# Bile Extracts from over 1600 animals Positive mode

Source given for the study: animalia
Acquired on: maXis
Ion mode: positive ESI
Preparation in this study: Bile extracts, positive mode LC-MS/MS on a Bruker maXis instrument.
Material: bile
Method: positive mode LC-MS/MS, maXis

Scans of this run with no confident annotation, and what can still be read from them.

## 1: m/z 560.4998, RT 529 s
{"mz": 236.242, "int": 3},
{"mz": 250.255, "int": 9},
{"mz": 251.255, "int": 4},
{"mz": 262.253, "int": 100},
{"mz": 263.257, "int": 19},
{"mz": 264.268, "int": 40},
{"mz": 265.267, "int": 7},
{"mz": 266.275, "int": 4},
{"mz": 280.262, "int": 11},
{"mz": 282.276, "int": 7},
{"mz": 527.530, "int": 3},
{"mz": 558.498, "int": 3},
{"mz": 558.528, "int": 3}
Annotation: Likely formula C36H65NO3 ([M+H]+, ion C36H66NO3+).
Assigned peaks: m/z 282.276 C18H36NO+ | m/z 280.262 C18H34NO+ | m/z 264.268 C18H34N+ | m/z 262.253 C18H32N+

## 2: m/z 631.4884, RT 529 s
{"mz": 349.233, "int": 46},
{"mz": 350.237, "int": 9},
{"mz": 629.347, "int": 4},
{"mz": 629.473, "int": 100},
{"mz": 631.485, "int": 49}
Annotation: Ion formula probably C37H68NaO6+. This scan alone may not settle the call.

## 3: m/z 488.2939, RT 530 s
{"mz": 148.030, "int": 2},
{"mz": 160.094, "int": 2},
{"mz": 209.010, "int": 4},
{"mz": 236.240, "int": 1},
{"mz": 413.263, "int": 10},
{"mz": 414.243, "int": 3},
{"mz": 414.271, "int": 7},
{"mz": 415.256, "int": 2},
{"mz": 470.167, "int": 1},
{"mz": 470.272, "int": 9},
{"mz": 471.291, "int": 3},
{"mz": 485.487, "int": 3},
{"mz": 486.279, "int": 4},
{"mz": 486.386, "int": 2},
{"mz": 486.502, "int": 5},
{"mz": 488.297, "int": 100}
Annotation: Ion formula probably C26H43NNaO6+. This scan alone may not settle the call.

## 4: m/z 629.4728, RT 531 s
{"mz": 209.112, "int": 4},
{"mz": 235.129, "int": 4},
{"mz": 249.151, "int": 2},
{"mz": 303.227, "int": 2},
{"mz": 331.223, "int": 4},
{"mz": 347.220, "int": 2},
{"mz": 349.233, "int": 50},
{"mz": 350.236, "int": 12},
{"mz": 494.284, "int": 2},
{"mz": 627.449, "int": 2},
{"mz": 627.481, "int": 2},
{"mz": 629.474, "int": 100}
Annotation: Ion formula probably C37H66NaO6+. Another ion of the same compound would help confirm this.
Assigned peaks: m/z 629.474 precursor | m/z 235.129 C12H20NaO3+ | m/z 209.112 C10H18NaO3+

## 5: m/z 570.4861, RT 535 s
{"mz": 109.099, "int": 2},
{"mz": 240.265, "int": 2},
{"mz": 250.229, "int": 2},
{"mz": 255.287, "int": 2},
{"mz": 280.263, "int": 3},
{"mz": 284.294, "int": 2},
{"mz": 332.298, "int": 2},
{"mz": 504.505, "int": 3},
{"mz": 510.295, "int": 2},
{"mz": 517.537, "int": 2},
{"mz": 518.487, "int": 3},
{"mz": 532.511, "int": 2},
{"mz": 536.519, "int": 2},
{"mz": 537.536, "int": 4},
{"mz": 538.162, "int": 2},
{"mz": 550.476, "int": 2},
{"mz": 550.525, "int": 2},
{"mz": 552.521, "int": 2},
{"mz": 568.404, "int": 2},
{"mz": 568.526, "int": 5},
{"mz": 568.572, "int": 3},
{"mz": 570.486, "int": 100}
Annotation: Ion formula probably C35H65NNaO3+. Another ion of the same compound would help confirm this.

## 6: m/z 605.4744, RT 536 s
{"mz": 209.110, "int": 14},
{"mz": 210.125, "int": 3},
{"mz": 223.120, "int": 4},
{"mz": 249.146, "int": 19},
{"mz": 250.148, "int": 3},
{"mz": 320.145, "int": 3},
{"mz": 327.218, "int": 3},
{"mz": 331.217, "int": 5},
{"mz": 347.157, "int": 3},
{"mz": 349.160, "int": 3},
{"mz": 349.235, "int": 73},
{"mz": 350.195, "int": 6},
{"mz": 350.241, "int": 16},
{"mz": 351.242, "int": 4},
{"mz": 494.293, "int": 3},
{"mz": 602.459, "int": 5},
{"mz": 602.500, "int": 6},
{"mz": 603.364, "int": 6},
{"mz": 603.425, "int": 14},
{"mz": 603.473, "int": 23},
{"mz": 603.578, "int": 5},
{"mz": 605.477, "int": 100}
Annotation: Ion formula probably C37H65O6+.
Assigned peaks: m/z 605.477 precursor | m/z 349.235 C21H33O4+ | m/z 249.146 C15H21O3+

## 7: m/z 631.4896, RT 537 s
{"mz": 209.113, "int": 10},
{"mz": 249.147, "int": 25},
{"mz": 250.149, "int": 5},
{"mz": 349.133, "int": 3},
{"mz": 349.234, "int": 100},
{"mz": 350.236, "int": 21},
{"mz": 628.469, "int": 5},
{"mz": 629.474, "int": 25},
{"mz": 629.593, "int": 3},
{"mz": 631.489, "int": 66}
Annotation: Likely formula C37H68O6 ([M+Na]+, ion C37H68NaO6+).
Assigned peaks: m/z 631.489 precursor | m/z 209.113 C10H18NaO3+

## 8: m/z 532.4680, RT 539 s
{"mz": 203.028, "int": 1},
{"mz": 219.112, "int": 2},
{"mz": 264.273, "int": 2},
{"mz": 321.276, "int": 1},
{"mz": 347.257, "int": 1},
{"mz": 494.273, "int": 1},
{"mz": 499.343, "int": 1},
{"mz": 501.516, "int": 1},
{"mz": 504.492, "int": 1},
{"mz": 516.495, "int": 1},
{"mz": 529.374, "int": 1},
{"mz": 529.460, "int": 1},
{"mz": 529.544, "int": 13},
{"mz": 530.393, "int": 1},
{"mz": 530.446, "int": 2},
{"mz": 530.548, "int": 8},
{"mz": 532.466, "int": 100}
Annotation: Ion formula probably C34H62NO3+. This scan alone may not settle the call.

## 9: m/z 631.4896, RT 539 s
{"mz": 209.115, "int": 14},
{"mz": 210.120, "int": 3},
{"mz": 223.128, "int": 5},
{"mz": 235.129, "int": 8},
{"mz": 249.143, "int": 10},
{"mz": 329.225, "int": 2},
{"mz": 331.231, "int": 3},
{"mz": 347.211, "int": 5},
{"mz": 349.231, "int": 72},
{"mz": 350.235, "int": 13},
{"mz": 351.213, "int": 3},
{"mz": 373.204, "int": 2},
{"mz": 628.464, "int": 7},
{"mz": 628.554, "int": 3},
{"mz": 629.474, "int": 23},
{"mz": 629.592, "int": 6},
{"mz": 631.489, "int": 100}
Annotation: Likely formula C37H68O6 ([M+Na]+, ion C37H68NaO6+).
Assigned peaks: m/z 631.489 precursor | m/z 349.231 C19H34NaO4+ | m/z 249.143 C13H22NaO3+ | m/z 223.128 C11H20NaO3+

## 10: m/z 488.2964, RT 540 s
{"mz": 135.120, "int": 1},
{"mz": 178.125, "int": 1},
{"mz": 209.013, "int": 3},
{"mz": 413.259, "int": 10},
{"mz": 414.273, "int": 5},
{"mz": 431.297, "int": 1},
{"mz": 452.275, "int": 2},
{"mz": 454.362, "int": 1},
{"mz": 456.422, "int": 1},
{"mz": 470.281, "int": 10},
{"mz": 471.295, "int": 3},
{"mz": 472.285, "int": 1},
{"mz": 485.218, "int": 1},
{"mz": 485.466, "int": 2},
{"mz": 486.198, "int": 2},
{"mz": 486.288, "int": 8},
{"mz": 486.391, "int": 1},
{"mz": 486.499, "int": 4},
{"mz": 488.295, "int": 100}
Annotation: Ion formula C26H43NNaO6+; adduct and structure open.

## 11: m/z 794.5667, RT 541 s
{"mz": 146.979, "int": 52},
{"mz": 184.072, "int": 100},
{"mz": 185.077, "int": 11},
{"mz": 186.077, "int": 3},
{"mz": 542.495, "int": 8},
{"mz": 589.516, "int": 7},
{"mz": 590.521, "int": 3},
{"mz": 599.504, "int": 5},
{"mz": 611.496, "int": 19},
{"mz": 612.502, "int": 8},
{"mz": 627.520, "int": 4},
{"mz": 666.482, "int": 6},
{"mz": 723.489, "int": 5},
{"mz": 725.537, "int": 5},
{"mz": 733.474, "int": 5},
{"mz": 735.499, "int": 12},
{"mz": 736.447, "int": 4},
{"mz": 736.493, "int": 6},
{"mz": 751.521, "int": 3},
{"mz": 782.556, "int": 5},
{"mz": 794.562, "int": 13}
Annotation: Likely formula C45H80NO8P ([M+H]+, ion C45H81NO8P+). This scan alone may not settle the call.
Assigned peaks: m/z 794.562 precursor | m/z 736.493 C41H71NO8P+ loss of C4H10 | m/z 723.489 C41H72O8P+ loss of C4H9N | m/z 666.482 C38H69NO6P+ | m/z 599.504 C39H67O4+ | m/z 589.516 C38H69O4+ | m/z 184.072 C5H15NO4P+

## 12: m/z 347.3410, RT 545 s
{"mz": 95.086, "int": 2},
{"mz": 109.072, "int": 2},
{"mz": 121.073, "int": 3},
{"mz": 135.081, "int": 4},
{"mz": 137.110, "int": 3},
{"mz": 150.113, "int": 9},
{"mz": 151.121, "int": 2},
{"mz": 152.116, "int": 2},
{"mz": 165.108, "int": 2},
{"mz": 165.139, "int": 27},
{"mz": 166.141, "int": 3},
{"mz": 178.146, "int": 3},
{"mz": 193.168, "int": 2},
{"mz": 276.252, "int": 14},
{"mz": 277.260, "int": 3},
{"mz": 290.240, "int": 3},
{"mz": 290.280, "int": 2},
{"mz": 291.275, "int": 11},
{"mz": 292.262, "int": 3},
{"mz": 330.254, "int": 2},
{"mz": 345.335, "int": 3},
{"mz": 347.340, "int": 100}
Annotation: Losses from the precursor: C4H8 to 291.275. Low-mass fragments fit 95.086 C7H11+.

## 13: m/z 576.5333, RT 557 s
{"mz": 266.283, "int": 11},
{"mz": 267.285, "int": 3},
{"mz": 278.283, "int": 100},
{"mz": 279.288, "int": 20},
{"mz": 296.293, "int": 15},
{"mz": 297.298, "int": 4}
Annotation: Tentatively the lipid Cer 37:3;O2 (C37H69NO3, [M+H]+).
Assigned peaks: m/z 296.293 C19H38NO+ | m/z 278.283 C19H36N+ | m/z 266.283 C18H36N+

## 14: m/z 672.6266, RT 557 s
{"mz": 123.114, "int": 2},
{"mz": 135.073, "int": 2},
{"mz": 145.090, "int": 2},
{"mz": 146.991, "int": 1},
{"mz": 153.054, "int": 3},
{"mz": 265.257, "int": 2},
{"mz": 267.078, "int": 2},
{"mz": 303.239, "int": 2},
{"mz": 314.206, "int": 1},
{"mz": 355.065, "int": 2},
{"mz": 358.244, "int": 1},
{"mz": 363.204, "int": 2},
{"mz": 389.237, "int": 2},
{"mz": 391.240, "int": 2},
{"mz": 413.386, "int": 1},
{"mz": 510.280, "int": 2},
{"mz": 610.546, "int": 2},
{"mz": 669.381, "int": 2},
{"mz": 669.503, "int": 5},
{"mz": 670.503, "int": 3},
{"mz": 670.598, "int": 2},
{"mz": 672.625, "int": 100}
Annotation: Ion formula C42H83NNaO3+; adduct and structure open. Another ion of the same compound would help confirm this.

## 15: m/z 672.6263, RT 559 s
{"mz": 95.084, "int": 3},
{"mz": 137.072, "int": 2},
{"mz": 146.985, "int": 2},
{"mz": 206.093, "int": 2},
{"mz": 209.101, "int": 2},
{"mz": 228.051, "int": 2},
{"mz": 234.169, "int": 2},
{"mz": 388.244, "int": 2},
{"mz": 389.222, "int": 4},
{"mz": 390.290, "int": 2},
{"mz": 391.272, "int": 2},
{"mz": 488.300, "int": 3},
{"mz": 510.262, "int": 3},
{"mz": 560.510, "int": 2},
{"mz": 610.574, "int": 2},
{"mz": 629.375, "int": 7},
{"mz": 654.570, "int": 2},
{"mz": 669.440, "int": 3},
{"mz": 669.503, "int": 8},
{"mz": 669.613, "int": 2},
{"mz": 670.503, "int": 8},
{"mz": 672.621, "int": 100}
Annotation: Ion formula C42H83NNaO3+; adduct and structure open. Another ion of the same compound would help confirm this.

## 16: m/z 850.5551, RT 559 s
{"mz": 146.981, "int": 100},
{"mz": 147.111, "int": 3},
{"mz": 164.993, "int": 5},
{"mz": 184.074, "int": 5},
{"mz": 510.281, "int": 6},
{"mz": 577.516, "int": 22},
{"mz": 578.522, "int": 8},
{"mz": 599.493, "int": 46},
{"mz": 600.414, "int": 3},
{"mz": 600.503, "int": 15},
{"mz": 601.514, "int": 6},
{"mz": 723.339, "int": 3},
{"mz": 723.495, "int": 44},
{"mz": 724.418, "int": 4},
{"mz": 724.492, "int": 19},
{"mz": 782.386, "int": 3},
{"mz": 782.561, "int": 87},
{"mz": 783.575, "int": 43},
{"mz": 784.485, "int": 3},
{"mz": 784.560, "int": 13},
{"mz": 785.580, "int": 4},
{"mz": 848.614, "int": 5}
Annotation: Ion formula probably C45H82NNaO10P+. Another ion of the same compound would help confirm this.
Assigned peaks: m/z 146.981 C2H5NaO4P+

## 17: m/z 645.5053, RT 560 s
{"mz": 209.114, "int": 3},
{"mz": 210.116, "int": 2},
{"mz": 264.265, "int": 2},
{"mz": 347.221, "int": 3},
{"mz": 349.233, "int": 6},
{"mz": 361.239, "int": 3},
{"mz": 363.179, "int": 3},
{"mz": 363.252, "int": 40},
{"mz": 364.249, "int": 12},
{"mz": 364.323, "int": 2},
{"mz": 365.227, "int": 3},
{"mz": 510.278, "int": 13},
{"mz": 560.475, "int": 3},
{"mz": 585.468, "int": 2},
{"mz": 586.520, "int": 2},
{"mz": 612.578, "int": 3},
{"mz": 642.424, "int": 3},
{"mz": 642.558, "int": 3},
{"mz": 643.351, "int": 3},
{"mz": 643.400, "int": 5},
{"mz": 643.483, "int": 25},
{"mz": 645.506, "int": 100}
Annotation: Ion formula probably C38H70NaO6+. This scan alone may not settle the call.

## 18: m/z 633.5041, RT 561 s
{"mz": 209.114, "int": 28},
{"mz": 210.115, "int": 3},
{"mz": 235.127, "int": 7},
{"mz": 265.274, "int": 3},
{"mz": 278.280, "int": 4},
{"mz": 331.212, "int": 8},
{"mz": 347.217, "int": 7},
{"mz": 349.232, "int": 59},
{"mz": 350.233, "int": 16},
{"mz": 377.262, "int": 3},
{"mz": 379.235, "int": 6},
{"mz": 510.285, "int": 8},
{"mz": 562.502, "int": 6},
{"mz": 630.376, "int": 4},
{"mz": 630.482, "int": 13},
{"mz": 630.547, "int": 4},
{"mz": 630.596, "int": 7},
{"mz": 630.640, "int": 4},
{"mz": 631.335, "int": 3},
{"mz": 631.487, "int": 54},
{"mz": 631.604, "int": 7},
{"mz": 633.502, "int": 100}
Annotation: Ion formula probably C39H69O6+. This scan alone may not settle the call.

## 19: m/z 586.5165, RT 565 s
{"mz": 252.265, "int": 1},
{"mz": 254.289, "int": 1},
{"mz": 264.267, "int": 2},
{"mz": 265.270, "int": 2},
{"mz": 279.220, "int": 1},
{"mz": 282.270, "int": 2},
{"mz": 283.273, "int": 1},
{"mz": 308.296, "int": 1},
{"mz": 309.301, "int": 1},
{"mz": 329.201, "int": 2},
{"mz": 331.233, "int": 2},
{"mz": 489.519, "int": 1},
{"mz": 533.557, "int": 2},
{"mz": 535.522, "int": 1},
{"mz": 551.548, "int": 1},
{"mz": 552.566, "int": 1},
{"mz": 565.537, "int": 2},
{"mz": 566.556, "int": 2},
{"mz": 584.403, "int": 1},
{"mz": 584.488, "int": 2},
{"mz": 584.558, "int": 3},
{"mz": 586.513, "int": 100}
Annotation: Ion formula probably C38H68NO3+. This scan alone may not settle the call.

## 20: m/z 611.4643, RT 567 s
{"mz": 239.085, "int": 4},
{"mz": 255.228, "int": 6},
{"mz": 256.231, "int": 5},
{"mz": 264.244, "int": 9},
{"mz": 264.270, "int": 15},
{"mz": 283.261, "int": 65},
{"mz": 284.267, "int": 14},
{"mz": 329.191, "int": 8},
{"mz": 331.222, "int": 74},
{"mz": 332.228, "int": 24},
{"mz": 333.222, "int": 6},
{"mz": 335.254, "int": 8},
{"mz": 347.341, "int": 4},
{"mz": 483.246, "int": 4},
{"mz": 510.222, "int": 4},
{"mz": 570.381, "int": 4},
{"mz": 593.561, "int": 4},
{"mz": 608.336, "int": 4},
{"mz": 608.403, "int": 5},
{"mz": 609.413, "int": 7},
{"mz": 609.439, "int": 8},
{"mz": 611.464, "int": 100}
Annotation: Ion formula probably C37H64NaO5+.
Assigned peaks: m/z 611.464 precursor | m/z 333.222 C24H29O+ | m/z 283.261 C18H35O2+ | m/z 255.228 C16H31O2+

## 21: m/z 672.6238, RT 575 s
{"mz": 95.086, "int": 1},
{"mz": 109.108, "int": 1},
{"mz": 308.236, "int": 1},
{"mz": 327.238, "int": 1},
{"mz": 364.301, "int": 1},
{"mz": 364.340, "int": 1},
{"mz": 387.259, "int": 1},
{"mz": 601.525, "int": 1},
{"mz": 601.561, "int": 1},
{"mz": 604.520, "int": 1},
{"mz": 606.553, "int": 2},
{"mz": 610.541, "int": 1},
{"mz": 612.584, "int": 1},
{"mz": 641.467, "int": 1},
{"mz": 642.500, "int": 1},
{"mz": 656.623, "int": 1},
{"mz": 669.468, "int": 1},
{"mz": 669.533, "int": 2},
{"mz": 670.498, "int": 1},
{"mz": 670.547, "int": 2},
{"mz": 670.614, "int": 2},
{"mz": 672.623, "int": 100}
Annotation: Ion formula C42H83NNaO3+; adduct and structure open. Another ion of the same compound would help confirm this.

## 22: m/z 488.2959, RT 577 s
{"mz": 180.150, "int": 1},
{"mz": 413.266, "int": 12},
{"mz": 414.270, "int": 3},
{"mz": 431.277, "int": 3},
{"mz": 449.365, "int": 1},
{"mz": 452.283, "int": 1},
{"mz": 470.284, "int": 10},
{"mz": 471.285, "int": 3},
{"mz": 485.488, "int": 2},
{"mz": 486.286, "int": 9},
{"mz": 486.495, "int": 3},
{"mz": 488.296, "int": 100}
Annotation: [M+Na]+ of C26H43NO6; probably glycocholic acid, CC(CCC(=O)NCC(=O)O)C1CCC2C3C(O)CC4CC(O)CCC4(C)C3CC(O)C12C or a near isomer.
Assigned peaks: m/z 488.296 precursor | m/z 470.284 C26H41NNaO5+ loss of H2O
Candidates for C26H43NO6 [M+Na]+, with the chance of each: glycocholic acid, CC(CCC(=O)NCC(=O)O)C1CCC2C3C(O)CC4CC(O)CCC4(C)C3CC(O)C12C, p=0.18 | CC(CCC(=O)NCC(=O)O)C1CCC2C3CC(O)C4CC(O)CCC4(C)C3CC(O)C12C, p=0.11 | CC(CCC(=O)NCC(=O)O)C1CCC2C3(O)CCC4CC(O)CCC4(C)C3CC(O)C12C, p=0.05 | other, p=0.66
